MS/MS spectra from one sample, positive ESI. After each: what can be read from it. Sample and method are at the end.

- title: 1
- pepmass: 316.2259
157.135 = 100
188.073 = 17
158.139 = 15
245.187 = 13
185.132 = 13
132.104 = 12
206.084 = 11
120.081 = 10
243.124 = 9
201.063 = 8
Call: Composition C20H30NO2+; not identified further. A better scan would help confirm this. Much of the strong signal is not assigned to this ion. Elutes at 212 s.

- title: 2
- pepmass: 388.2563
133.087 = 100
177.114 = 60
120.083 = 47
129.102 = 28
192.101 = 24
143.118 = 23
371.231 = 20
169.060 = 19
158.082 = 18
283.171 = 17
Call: Composition C16H38NO9+; not identified further. A better scan would help confirm this. Elutes at 190 s.

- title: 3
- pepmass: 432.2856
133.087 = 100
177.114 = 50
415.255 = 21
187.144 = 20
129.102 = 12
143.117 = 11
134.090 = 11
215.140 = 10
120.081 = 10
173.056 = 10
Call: Ranked ion formulas (unconfirmed): C24H38N3O4+ (score 0.76, explains 88%). If C24H38N3O4+: assigned ions: 415.255 C24H35N2O4+, 215.140 C10H19N2O3+, 187.144 C9H19N2O2+, 173.056 C6H9N2O4+, 143.117 C7H15N2O+, 129.102 C6H13N2O+, 120.081 C8H10N+. Elutes at 206 s.

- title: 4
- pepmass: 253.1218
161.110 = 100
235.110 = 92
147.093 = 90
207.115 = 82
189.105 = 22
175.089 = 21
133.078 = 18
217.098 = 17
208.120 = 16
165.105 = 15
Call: Composition C12H17N2O4+; not identified further. Class: Diazines. Estimated probability 0.90. Elutes at 222 s.
Peaks:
  133.078 C8H9N2+
  147.093 C9H11N2+
  207.115 C11H15N2O2+ loss of CH2O2
  217.098 C12H13N2O2+ loss of 2 H2O
  235.110 C12H15N2O3+ loss of H2O

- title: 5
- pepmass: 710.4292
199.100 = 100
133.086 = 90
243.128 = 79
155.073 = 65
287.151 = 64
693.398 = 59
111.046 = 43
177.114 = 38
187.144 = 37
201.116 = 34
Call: Neutral losses: NH3 to 693.398. Elutes at 230 s.

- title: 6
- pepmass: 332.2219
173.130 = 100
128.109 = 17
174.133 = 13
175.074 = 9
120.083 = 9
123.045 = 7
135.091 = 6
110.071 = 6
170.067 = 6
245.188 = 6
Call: Tentative composition C20H30NO3+. Much of the strong signal is not assigned to this ion. Elutes at 212 s.

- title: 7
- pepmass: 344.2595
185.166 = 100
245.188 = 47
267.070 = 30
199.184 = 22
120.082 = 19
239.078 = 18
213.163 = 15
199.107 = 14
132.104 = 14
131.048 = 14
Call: Tentative composition C22H34NO2+. A better scan would help confirm this. Much of the strong signal is not assigned to this ion. Elutes at 225 s.

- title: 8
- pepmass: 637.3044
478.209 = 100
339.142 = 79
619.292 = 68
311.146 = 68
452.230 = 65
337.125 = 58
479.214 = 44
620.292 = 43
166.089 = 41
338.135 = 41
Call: Neutral losses: H2O to 619.292. Ranked ion formulas (unconfirmed): C29H50O13P+ (score 0.13, explains 100%). Elutes at 261 s.

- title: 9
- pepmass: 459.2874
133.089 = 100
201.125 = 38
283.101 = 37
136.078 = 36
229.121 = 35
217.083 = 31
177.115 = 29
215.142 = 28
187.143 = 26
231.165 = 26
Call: Unknown. Elutes at 219 s.

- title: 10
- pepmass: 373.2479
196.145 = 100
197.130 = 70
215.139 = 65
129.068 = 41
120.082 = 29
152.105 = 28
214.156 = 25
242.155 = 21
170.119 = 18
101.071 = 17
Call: C17H33N4O5+; most likely C17H32N4O5 as [M+H]+. No structure assigned. A better scan would help confirm this. Estimated probability 0.78. Elutes at 207 s.
Peaks:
  101.071 C4H9N2O+
  120.082 C8H10N+
  170.119 C9H16NO2+
  196.145 C10H18N3O+
  197.130 C10H17N2O2+
  214.156 C10H20N3O2+
  215.139 C10H19N2O3+
  242.155 C16H20NO+

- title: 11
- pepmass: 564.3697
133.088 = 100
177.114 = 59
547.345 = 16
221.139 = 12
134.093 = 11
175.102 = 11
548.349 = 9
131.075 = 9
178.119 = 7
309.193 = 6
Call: Tentative composition C28H54NO10+. The call may need more than this one scan. Estimated probability 0.67. Elutes at 236 s.
Peaks:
  221.139 C10H21O5+
  309.193 C14H29O7+
  547.345 C28H51O10+ loss of NH3
  548.349 C27H50NO10+ loss of CH4

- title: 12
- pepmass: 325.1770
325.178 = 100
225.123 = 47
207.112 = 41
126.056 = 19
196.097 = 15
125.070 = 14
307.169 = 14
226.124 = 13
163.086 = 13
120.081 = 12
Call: C16H25N2O5+; most likely C16H24N2O5 as [M+H]+. No structure assigned. A better scan would help confirm this. Estimated probability 0.71. Elutes at 183 s.
Peaks:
  120.081 C8H10N+
  125.070 C6H9N2O+
  126.056 C6H8NO2+
  163.086 C9H11N2O+
  196.097 C10H14NO3+
  207.112 C11H15N2O2+
  225.123 C11H17N2O3+
  307.169 C16H23N2O4+ loss of H2O
  325.178 C16H25N2O5+ precursor

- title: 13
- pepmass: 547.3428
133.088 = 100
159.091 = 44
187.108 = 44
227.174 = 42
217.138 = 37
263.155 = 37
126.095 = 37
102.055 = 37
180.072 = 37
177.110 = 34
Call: Fragments with one fitting formula: 102.055 C4H8NO2+. Elutes at 238 s.

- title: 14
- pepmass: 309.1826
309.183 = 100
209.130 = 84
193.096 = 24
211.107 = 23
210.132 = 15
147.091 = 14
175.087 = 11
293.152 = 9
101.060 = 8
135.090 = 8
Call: Tentative composition C16H25N2O4+. The call may need more than this one scan. Estimated probability 0.55. Elutes at 182 s.
Peaks:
  101.060 C5H9O2+
  135.090 C8H11N2+
  147.091 C9H11N2+
  175.087 C10H11N2O+
  193.096 C10H13N2O2+
  209.130 C11H17N2O2+
  211.107 C10H15N2O3+ loss of C6H10O
  293.152 C15H21N2O4+ loss of CH4
  309.183 C16H25N2O4+ precursor

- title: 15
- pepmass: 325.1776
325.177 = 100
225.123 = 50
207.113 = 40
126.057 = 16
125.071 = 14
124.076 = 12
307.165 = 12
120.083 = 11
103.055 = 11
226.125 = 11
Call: Tentative composition C16H25N2O5+. A better scan would help confirm this. Estimated probability 0.64. Elutes at 191 s.
Peaks:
  103.055 C8H7+
  120.083 C8H10N+
  124.076 C7H10NO+
  125.071 C6H9N2O+
  207.113 C11H15N2O2+
  225.123 C11H17N2O3+
  307.165 C16H23N2O4+ loss of H2O
  325.177 C16H25N2O5+ precursor

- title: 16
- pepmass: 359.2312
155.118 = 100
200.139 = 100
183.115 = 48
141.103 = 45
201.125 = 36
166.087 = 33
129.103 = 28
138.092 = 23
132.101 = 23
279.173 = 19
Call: Tentatively Asn-Ile-Leu, CCC(C)C(NC(=O)C(N)CC(N)=O)C(=O)NC(CC(C)C)C(=O)O or a related isomer (C16H30N4O5, [M+H]+). Class: Polypeptides. Estimated probability 0.51. Elutes at 203 s.
Peaks:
  129.103 C6H13N2O+
  132.101 C6H14NO2+
  138.092 C8H12NO+
  141.103 C7H13N2O+
  155.118 C8H15N2O+
  166.087 C9H12NO2+
  183.115 C9H15N2O2+
  200.139 C9H18N3O2+
  279.173 C15H23N2O3+ loss of CH8N2O2

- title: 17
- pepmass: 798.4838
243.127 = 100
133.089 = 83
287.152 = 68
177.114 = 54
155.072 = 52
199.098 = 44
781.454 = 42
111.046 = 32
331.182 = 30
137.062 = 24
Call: Neutral losses: NH3 to 781.454. Fragments with one fitting formula: 111.046 C6H7O2+. Elutes at 245 s.

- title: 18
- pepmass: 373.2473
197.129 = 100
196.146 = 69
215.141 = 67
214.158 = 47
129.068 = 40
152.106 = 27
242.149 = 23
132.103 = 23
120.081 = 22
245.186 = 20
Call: C17H33N4O5+; most likely C17H32N4O5 as [M+H]+. No structure assigned. A better scan would help confirm this. Estimated probability 0.81. Elutes at 206 s.
Peaks:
  120.081 C8H10N+
  129.068 C5H9N2O2+
  132.103 C6H14NO2+
  152.106 C9H14NO+
  197.129 C10H17N2O2+
  214.158 C15H20N+
  242.149 C11H20N3O3+
  245.186 C12H25N2O3+

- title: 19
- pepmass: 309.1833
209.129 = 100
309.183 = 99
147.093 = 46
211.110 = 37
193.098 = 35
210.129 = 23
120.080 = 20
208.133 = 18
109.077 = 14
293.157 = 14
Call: Fragments with one fitting formula: 109.077 C6H9N2+. Elutes at 183 s.

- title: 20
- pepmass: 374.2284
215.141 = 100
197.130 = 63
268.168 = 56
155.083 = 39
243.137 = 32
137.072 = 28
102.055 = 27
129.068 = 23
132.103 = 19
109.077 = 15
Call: C17H32N3O6+; most likely C17H31N3O6 as [M+H]+. No structure assigned. Estimated probability 0.84. Elutes at 212 s.
Peaks:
  102.055 C4H8NO2+
  109.077 C6H9N2+
  132.103 C6H14NO2+
  137.072 C7H9N2O+
  155.083 C7H11N2O2+
  243.137 C16H19O2+
  268.168 C13H22N3O3+

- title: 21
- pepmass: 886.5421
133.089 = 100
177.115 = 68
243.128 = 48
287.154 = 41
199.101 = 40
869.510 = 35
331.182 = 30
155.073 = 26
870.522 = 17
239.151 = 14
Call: Neutral losses: NH3 to 869.510. Elutes at 256 s.

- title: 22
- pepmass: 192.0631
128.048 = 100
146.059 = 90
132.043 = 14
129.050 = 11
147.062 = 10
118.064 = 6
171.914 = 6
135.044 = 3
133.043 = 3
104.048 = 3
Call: Likely (2-oxo-2,3-dihydro-1H-indol-3-yl)acetic acid, O=C(O)CC1C(O)=Nc2ccccc21 (C10H9NO3, [M+H]+). Class: Indoles and derivatives. Estimated probability 0.86. Elutes at 176 s.
Ranked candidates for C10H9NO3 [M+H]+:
  (2-oxo-2,3-dihydro-1H-indol-3-yl)acetic acid, O=C(O)CC1C(O)=Nc2ccccc21, p=0.86
  not listed, p=0.14
Peaks:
  118.064 C8H8N+ loss of C2H2O3
  128.048 C9H6N+ loss of CH2O2 + H2O
  132.043 C8H6NO+ loss of C2H4O2
  146.059 C9H8NO+ loss of CH2O2

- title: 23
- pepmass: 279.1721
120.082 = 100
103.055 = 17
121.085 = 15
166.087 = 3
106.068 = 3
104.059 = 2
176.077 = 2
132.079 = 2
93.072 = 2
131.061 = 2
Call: Tentatively 2-[[(2S)-2-amino-3-phenylpropanoyl]amino]hexanoic acid, CCCCC(NC(=O)C(N)Cc1ccccc1)C(=O)O or a related isomer (C15H22N2O3, [M+H]+). Class: Carboxylic acids and derivatives. Estimated probability 0.52. Elutes at 182 s.
Peaks:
  103.055 C8H7+
  120.082 C8H10N+

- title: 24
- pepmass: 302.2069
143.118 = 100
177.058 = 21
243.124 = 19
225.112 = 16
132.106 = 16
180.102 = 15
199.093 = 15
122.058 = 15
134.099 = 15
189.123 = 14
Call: Unknown. Elutes at 207 s.

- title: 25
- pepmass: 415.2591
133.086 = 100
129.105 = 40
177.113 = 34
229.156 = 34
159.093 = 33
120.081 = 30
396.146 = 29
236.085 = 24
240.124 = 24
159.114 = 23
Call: Tentative composition C19H35N4O6+. Another ion of the same compound would help confirm this. Estimated probability 0.63. Elutes at 206 s.
Peaks:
  120.081 C8H10N+
  133.086 C6H13O3+
  159.093 C10H11N2+
  159.114 C7H15N2O2+
  236.085 C7H14N3O6+
  240.124 C12H18NO4+

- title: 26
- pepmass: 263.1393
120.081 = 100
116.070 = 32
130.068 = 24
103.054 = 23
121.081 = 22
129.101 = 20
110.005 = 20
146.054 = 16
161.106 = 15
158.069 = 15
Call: Tentative composition C14H19N2O3+. Estimated probability 0.55. Elutes at 179 s.
Peaks:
  103.054 C8H7+
  116.070 C5H10NO2+
  120.081 C8H10N+
  129.101 C6H13N2O+
  161.106 C10H13N2+

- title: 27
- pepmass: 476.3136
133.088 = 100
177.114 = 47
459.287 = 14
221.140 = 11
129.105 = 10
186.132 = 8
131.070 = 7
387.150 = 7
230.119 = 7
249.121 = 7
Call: Neutral losses: NH3 to 459.287. Ranked ion formulas (unconfirmed): C26H42N3O5+ (score 0.35, explains 83%). Elutes at 219 s.

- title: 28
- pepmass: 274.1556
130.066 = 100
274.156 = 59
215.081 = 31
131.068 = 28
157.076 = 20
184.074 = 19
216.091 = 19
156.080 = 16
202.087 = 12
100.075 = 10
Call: Neutral losses: C3H9N to 215.081. Ranked ion formulas (unconfirmed): C15H20N3O2+ (score 0.85, explains 82%). Top candidate: [M+H]+ of C15H19N3O2. If C15H20N3O2+: fragment formulas: 215.081 C12H11N2O2+, 202.087 C12H12NO2+, 184.074 C12H10NO+, 157.076 C10H9N2+, 156.080 C11H10N+, 130.066 C9H8N+, 100.075 C5H10NO+. Elutes at 189 s.

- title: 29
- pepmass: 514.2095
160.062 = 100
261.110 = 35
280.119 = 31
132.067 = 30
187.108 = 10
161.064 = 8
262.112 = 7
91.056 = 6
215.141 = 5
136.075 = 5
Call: Tentatively O=C(O)CN(CCN(CC(=O)O)CC(=O)O)CCN(CC(=O)O)C(COCc1ccccc1)C(=O)O or a related isomer (C22H31N3O11, [M+H]+). Class: Carboxylic acids and derivatives. Estimated probability 0.53. Elutes at 196 s.
Ranked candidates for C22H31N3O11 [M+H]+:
  O=C(O)CN(CCN(CC(=O)O)CC(=O)O)CCN(CC(=O)O)C(COCc1ccccc1)C(=O)O, p=0.41
  not listed, p=0.59
Peaks:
  91.056 C7H7+
  132.067 C5H10NO3+
  136.075 C8H10NO+
  160.062 C6H10NO4+
  187.108 C8H15N2O3+
  280.119 C14H18NO5+

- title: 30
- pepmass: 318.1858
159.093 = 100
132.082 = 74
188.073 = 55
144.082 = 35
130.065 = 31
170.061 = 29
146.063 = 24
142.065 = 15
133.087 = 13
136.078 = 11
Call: Ranked ion formulas (unconfirmed): C14H28N3O3S+ (score 0.74, explains 94%). Top candidate: [M+H]+ of C14H27N3O3S. If C14H28N3O3S+: fragment formulas: 188.073 C8H14NO2S+, 159.093 C10H11N2+, 146.063 C6H12NOS+, 142.065 C10H8N+, 136.078 C5H14NOS+, 130.065 C9H8N+. Elutes at 222 s.

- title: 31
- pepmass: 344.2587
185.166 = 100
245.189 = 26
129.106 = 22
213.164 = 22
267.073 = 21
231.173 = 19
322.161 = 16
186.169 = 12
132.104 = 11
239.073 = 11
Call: Tentative composition C22H34NO2+. A better scan would help confirm this. Much of the strong signal is not assigned to this ion. Elutes at 223 s.

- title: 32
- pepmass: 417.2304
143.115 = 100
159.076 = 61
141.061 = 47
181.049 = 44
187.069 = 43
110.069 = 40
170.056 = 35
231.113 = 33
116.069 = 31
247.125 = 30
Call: Fragments with one fitting formula: 116.069 C5H10NO2+. Elutes at 174 s.

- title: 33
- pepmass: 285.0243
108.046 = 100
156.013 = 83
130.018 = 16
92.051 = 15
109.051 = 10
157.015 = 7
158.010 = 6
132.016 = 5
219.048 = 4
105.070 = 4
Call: Likely Sulfachloropyridazine, Nc1ccc(S(=O)(=O)Nc2ccc(Cl)nn2)cc1 (C10H9ClN4O2S, [M+H]+). Class: Benzene and substituted derivatives. Estimated probability 0.81. Elutes at 215 s.
Ranked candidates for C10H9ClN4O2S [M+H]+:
  Sulfachloropyridazine, Nc1ccc(S(=O)(=O)Nc2ccc(Cl)nn2)cc1, p=0.81
  Sulfaclozine, Nc1ccc(S(=O)(=O)Nc2cncc(Cl)n2)cc1, p=0.06
  not listed, p=0.13
Peaks:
  92.051 C6H6N+
  108.046 C6H6NO+
  156.013 C6H6NO2S+

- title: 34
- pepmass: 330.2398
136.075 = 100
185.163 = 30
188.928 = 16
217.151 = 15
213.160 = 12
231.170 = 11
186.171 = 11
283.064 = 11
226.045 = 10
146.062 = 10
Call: Tentative composition C16H32N3O4+. A better scan would help confirm this. Estimated probability 0.63. Elutes at 182 s.
Ranked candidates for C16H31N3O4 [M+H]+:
  Val-Val-Ile, CCC(C)C(NC(=O)C(NC(=O)C(N)C(C)C)C(C)C)C(=O)O, p=0.12
  not listed, p=0.88
Peaks:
  136.075 C8H10NO+
  146.062 C9H8NO+
  185.163 C10H21N2O+
  213.160 C11H21N2O2+
  231.170 C11H23N2O3+ loss of C5H9NO

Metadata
Species: Homo sapiens
Acquired on: maXis
Study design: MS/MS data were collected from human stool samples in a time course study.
Sample: method: maXis instrument, MS/MS; material: stool
Study: Human Stool Study from Human Stool
Repository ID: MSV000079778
